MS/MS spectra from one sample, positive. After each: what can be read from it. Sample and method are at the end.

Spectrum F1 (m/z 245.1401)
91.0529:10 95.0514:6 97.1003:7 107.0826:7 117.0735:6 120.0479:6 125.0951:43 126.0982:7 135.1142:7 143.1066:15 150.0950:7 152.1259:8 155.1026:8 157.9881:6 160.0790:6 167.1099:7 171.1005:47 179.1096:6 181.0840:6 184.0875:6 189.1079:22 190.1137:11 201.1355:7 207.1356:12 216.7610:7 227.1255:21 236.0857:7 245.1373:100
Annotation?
Ion formula probably C12H21O5+. Retention time: 2.9 min.

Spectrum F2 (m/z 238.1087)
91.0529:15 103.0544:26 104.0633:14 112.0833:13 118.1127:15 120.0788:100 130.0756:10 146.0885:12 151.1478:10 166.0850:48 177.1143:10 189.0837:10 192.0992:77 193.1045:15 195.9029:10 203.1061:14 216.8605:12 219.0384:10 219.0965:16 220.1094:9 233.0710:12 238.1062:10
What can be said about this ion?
Tentatively N-lactoyl-phenylalanine, CC(O)C(=O)NC(Cc1ccccc1)C(=O)O (C12H15NO4, [M+H]+). Class: Carboxylic acids and derivatives. Retention time: 2.8 min.
Peaks:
238.1062 precursor
192.0992 C11H14NO2+ (CH2O2 lost)
166.0850 C9H12NO2+ (C3H4O2 lost)
120.0788 C8H10N+
103.0544 C8H7+
91.0529 C7H7+
Candidates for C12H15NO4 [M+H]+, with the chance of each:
N-lactoyl-phenylalanine, CC(O)C(=O)NC(Cc1ccccc1)C(=O)O, p=52%
2-[(2-methoxyacetyl)amino]-3-phenylpropanoic acid, COCC(=O)NC(Cc1ccccc1)C(=O)O, p=7%
2-(ethoxycarbonylamino)-3-phenylpropanoic acid, CCOC(=O)NC(Cc1ccccc1)C(=O)O, p=5%
3-hydroxypropionyl phenylalanine, O=C(CCO)NC(Cc1ccccc1)C(=O)O, p=3%
not listed, p=33%

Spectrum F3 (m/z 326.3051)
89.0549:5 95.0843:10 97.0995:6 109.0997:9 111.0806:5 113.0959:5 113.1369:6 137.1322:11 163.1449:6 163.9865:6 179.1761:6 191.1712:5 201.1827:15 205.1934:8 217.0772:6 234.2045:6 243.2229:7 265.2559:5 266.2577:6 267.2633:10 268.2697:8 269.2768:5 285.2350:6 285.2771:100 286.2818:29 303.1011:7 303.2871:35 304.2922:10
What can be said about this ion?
Ion formula probably C20H40NO2+. This scan alone may not settle the call. Retention time: 1.3 min.
Peaks:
285.2771 C18H37O2+ (C2H3N lost)
201.1827 C12H25O2+
137.1322 C10H17+
113.0959 C7H13O+
111.0806 C7H11O+
109.0997 C8H13+
97.0995 C7H13+
95.0843 C7H11+
Candidates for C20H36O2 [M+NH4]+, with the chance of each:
Sclareol, C=CC(C)(O)CCC1C(C)(O)CCC2C(C)(C)CCCC21C, p=17%
not listed, p=83%

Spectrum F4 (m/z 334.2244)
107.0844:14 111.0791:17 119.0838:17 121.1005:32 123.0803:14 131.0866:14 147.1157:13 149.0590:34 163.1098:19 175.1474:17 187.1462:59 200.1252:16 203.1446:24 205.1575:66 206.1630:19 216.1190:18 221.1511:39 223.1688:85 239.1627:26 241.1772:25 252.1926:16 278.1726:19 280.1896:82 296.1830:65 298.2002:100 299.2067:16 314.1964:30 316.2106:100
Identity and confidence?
Ion formula probably C16H32NO6+. Retention time: 2.8 min.
Peaks:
316.2106 C16H30NO5+ (H2O lost)
298.2002 C16H28NO4+ (2 H2O lost)
280.1896 C16H26NO3+ (3 H2O lost)
252.1926 C15H26NO2+ (CH6O4 lost)
241.1772 C14H25O3+ (C2H7NO3 lost)
239.1627 C14H23O3+ (C2H9NO3 lost)
223.1688 C14H23O2+
221.1511 C14H21O2+
205.1575 C14H21O+
200.1252 C10H18NO3+
187.1462 C14H19+
175.1474 C13H19+
163.1098 C11H15O+
149.0590 C9H9O2+
147.1157 C11H15+
131.0866 C10H11+
123.0803 C8H11O+
121.1005 C9H13+
119.0838 C9H11+
111.0791 C7H11O+
107.0844 C8H11+

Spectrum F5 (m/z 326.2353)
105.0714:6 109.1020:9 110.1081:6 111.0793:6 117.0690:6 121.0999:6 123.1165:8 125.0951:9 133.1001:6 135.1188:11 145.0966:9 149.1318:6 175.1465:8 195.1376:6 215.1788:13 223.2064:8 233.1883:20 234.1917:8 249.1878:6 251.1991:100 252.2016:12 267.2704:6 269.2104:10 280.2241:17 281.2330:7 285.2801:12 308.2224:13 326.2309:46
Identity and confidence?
Ion formula probably C18H32NO4+. Retention time: 3.3 min.
Peaks:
326.2309 precursor
308.2224 C18H30NO3+ (H2O lost)
280.2241 C17H30NO2+ (CH2O2 lost)
269.2104 C16H29O3+ (C2H3NO lost)
251.1991 C16H27O2+ (C2H5NO2 lost)
233.1883 C16H25O+ (C2H7NO3 lost)
223.2064 C15H27O+
215.1788 C16H23+
195.1376 C12H19O2+
175.1465 C13H19+
149.1318 C11H17+
133.1001 C10H13+
125.0951 C8H13O+
123.1165 C9H15+
121.0999 C9H13+
117.0690 C9H9+
111.0793 C7H11O+
109.1020 C8H13+

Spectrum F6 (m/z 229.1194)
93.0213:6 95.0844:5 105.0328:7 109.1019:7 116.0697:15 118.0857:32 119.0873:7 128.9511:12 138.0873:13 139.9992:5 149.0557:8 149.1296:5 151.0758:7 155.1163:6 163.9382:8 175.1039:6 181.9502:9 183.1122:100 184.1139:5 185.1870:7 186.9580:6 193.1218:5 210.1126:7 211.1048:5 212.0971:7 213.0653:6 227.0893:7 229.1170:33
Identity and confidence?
Tentatively Pyroglutamylvaline, CC(C)C(NC(=O)C1CCC(=O)N1)C(=O)O or a related isomer (C10H16N2O4, [M+H]+). Retention time: 1.5 min.
Peaks:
229.1170 precursor
211.1048 C10H15N2O3+ (H2O lost)
183.1122 C9H15N2O2+ (CH2O2 lost)
155.1163 C8H15N2O+ (C2H2O3 lost)
151.0758 C9H11O2+ (CH6N2O2 lost)
149.0557 C4H9N2O4+ (C6H8 lost)
118.0857 C5H12NO2+
116.0697 C5H10NO2+
109.1019 C8H13+
105.0328 C7H5O+
95.0844 C7H11+
Candidates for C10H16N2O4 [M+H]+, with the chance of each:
Pyroglutamylvaline, CC(C)C(NC(=O)C1CCC(=O)N1)C(=O)O, p=52%
not listed, p=48%

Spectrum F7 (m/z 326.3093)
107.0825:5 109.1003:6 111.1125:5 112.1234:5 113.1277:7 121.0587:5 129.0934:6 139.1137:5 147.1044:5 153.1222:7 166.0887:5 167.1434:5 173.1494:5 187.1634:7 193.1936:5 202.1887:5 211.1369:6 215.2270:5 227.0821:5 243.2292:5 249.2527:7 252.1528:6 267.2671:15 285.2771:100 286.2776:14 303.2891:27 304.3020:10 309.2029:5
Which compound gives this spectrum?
Ion formula probably C20H40NO2+. Retention time: 1.3 min.
Peaks:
285.2771 C18H37O2+ (C2H3N lost)
267.2671 C18H35O+ (C2H5NO lost)
243.2292 C15H31O2+ (C5H9N lost)
193.1936 C14H25+
167.1434 C11H19O+
109.1003 C8H13+

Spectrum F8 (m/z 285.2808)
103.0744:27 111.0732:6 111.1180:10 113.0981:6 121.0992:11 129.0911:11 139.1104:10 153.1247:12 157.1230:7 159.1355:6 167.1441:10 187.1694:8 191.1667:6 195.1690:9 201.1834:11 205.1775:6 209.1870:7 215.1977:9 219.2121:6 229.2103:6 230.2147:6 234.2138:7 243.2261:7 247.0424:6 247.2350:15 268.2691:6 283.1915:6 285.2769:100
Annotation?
Likely formula C18H36O2 ([M+H]+, ion C18H37O2+). This scan alone may not settle the call. Retention time: 1.3 min.
Peaks:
285.2769 precursor
219.2121 C16H27+ (C2H10O2 lost)
215.1977 C13H27O2+ (C5H10 lost)
201.1834 C12H25O2+ (C6H12 lost)
187.1694 C11H23O2+ (C7H14 lost)
159.1355 C9H19O2+
157.1230 C9H17O2+
153.1247 C10H17O+
139.1104 C9H15O+
129.0911 C7H13O2+
121.0992 C9H13+
111.1180 C8H15+
103.0744 C5H11O2+
Candidates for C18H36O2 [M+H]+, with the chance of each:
stearic acid, CCCCCCCCCCCCCCCCCC(=O)O, p=6%
Methyl heptadecanoate, CCCCCCCCCCCCCCCCC(=O)OC, p=3%
not listed, p=91%

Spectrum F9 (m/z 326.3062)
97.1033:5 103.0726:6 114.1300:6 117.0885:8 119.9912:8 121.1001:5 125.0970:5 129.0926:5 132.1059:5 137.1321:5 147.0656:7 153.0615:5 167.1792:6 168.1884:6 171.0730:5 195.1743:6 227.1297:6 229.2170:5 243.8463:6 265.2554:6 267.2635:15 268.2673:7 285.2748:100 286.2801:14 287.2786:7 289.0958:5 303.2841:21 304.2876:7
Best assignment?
Ion formula probably C20H40NO2+. This scan alone may not settle the call. Retention time: 1.8 min.
Peaks:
285.2748 C18H37O2+ (C2H3N lost)
229.2170 C14H29O2+ (C6H11N lost)
195.1743 C13H23O+
167.1792 C12H23+
137.1321 C10H17+
125.0970 C8H13O+
121.1001 C9H13+
117.0885 C6H13O2+
Candidates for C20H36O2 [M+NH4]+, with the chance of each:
Sclareol, C=CC(C)(O)CCC1C(C)(O)CCC2C(C)(C)CCCC21C, p=16%
not listed, p=84%

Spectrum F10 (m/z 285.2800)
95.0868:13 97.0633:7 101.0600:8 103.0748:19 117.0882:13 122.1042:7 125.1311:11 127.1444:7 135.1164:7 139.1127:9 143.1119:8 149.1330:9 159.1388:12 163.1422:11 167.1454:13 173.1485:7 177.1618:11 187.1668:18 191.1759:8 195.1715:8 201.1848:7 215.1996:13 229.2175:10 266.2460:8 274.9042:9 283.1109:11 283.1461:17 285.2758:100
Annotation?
Ion formula probably C18H37O2+. Retention time: 1.1 min.

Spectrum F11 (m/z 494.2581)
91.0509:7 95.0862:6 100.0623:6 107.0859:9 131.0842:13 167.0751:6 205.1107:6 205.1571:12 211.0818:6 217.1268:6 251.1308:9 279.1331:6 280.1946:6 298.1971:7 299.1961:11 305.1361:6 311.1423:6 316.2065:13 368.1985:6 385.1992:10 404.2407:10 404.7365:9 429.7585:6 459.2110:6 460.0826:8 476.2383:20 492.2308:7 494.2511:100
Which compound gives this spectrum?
Ion formula probably C20H41NNaO11+. This ion alone may not settle the call. Retention time: 2.6 min.
Peaks:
494.2511 precursor
476.2383 C20H39NNaO10+ (H2O lost)
298.1971 C14H29NNaO4+
211.0818 C7H15O7+
107.0859 C8H11+
95.0862 C7H11+

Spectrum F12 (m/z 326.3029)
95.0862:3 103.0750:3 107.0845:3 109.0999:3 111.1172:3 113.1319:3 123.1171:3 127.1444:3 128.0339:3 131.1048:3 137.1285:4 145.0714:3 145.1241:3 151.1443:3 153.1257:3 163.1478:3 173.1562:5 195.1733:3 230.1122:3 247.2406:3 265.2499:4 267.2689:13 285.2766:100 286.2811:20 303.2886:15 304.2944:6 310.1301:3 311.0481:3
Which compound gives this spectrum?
Ion formula probably C20H40NO2+. Retention time: 1.6 min.
Peaks:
285.2766 C18H37O2+ (C2H3N lost)
267.2689 C18H35O+ (C2H5NO lost)
265.2499 C18H33O+ (C2H7NO lost)

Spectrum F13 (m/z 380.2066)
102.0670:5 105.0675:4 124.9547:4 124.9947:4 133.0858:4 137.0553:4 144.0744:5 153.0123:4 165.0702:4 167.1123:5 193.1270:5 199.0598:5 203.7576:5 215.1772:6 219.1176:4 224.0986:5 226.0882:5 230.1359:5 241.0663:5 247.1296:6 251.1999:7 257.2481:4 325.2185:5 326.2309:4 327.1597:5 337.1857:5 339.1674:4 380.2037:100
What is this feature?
Ion formula probably C20H30NO6+. This ion alone may not settle the call. Retention time: 3.2 min.

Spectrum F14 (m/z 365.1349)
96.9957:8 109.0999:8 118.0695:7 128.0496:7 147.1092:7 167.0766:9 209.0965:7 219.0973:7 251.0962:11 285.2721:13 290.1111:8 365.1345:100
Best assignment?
Ion formula probably C20H22NaO5+. This ion alone may not settle the call. Retention time: 1.5 min.

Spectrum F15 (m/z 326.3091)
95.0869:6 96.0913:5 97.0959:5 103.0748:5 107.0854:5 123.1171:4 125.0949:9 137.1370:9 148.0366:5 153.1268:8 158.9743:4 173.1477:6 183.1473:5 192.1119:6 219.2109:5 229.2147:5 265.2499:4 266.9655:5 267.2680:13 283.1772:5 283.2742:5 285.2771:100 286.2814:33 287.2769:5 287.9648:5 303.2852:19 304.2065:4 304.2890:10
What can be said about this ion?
Ion formula probably C20H40NO2+. Retention time: 1.1 min.
Peaks:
285.2771 C18H37O2+ (C2H3N lost)
267.2680 C18H35O+ (C2H5NO lost)
265.2499 C18H33O+ (C2H7NO lost)
229.2147 C14H29O2+ (C6H11N lost)
153.1268 C10H17O+
125.0949 C8H13O+
123.1171 C9H15+
107.0854 C8H11+
103.0748 C5H11O2+
95.0869 C7H11+

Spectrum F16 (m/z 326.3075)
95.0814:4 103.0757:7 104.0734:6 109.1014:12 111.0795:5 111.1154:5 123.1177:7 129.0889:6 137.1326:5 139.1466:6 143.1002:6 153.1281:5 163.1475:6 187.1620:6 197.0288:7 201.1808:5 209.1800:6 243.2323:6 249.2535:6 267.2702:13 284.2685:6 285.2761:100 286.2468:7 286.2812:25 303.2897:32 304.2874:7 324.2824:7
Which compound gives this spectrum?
Ion formula probably C20H40NO2+. Retention time: 1.0 min.
Peaks:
285.2761 C18H37O2+ (C2H3N lost)
249.2535 C18H33+ (C2H7NO2 lost)
243.2323 C15H31O2+ (C5H9N lost)
163.1475 C12H19+
153.1281 C10H17O+
139.1466 C10H19+
137.1326 C10H17+
129.0889 C7H13O2+
123.1177 C9H15+
111.1154 C8H15+
111.0795 C7H11O+
109.1014 C8H13+
103.0757 C5H11O2+

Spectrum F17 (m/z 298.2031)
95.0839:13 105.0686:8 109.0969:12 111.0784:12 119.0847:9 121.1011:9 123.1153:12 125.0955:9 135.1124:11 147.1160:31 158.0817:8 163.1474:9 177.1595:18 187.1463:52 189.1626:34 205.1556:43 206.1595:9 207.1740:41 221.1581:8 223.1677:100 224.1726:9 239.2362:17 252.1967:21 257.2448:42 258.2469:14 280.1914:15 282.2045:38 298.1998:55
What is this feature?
Ion formula probably C16H28NO4+. Retention time: 3.2 min.
Peaks:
298.1998 precursor
280.1914 C16H26NO3+ (H2O lost)
252.1967 C15H26NO2+ (CH2O2 lost)
223.1677 C14H23O2+ (C2H5NO2 lost)
207.1740 C14H23O+ (C2H5NO3 lost)
205.1556 C14H21O+ (C2H7NO3 lost)
189.1626 C14H21+
187.1463 C14H19+
163.1474 C12H19+
158.0817 C7H12NO3+
147.1160 C11H15+
125.0955 C8H13O+
123.1153 C9H15+
121.1011 C9H13+
119.0847 C9H11+
111.0784 C7H11O+
105.0686 C8H9+
95.0839 C7H11+

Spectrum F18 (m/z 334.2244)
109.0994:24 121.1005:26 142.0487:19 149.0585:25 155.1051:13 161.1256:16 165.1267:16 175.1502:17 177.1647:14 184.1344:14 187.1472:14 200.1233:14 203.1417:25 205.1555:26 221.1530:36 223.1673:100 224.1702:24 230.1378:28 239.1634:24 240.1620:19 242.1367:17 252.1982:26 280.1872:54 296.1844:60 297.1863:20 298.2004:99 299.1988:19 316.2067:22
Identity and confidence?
Likely formula C16H31NO6 ([M+H]+, ion C16H32NO6+). This scan alone may not settle the call. Retention time: 2.9 min.
Peaks:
316.2067 C16H30NO5+ (H2O lost)
298.2004 C16H28NO4+ (2 H2O lost)
280.1872 C16H26NO3+ (3 H2O lost)
239.1634 C14H23O3+ (C2H9NO3 lost)
230.1378 C11H20NO4+
223.1673 C14H23O2+
221.1530 C14H21O2+
205.1555 C14H21O+
203.1417 C14H19O+
187.1472 C14H19+
177.1647 C13H21+
165.1267 C11H17O+
155.1051 C9H15O2+
149.0585 C9H9O2+
142.0487 C6H8NO3+
121.1005 C9H13+
109.0994 C8H13+

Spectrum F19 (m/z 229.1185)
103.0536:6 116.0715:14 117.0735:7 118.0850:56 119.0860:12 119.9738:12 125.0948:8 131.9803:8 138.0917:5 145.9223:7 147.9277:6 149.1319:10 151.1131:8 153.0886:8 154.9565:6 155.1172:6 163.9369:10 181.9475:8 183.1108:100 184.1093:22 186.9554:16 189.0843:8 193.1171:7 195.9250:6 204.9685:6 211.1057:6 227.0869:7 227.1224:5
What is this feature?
Likely formula C10H16N2O4 ([M+H]+, ion C10H17N2O4+). Retention time: 1.6 min.
Peaks:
211.1057 C10H15N2O3+ (H2O lost)
189.0843 C7H13N2O4+ (C3H4 lost)
183.1108 C9H15N2O2+ (CH2O2 lost)
155.1172 C8H15N2O+ (C2H2O3 lost)
153.0886 C9H13O2+ (CH4N2O2 lost)
138.0917 C8H12NO+ (C2H5NO3 lost)
125.0948 C8H13O+
118.0850 C5H12NO2+
116.0715 C5H10NO2+
103.0536 C8H7+
Candidates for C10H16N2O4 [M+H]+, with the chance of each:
Pyroglutamylvaline, CC(C)C(NC(=O)C1CCC(=O)N1)C(=O)O, p=32%
not listed, p=68%

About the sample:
Organism: Homo sapiens
Mass spectrometer: maXis
Study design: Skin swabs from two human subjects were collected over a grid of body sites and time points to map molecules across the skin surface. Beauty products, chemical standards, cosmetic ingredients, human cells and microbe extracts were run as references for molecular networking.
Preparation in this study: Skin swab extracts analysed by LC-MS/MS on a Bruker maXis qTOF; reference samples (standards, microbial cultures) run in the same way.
This injection: material: skin swab
Data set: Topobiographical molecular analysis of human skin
